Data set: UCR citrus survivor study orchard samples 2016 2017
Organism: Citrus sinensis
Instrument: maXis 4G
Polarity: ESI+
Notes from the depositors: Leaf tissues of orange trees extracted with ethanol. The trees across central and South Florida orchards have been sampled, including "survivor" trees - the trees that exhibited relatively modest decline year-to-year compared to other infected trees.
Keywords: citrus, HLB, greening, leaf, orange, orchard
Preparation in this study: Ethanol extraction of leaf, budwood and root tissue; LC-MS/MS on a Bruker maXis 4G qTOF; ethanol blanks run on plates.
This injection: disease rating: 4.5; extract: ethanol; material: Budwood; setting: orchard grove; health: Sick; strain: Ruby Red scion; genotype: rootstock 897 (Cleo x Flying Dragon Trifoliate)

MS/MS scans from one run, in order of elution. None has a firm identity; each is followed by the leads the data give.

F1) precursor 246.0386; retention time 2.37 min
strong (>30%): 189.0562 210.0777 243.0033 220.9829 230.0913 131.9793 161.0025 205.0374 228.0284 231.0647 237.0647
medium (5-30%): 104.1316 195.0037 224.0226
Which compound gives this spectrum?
Losses from the precursor: H2O to 228.0284. Formula: undetermined. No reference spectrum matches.

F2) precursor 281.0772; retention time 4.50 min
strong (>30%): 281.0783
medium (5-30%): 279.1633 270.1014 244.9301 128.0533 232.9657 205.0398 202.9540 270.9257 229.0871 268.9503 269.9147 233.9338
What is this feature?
Ion formula C15H14NaO4+; adduct and structure open. Another ion of the same compound would help confirm this.

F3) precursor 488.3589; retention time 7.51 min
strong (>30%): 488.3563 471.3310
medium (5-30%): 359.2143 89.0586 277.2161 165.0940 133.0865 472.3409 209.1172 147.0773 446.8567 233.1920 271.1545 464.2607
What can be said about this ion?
Losses from the precursor: NH3 to 471.3310. Small ions: 89.0586 C4H9O2+. Often a marker: 89.0586 (polyethylene glycol unit); isomers are possible. Formula: undetermined. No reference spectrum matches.

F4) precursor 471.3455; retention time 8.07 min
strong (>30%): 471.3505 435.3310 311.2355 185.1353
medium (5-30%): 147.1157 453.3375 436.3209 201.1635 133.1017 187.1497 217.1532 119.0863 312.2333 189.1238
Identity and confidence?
Ion formula C30H47O4+; adduct and structure open.

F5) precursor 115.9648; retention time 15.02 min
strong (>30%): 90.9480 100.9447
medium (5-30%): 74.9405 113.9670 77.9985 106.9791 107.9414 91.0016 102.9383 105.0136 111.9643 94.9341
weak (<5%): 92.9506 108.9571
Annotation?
Reads as inorganic or metal-containing ion.
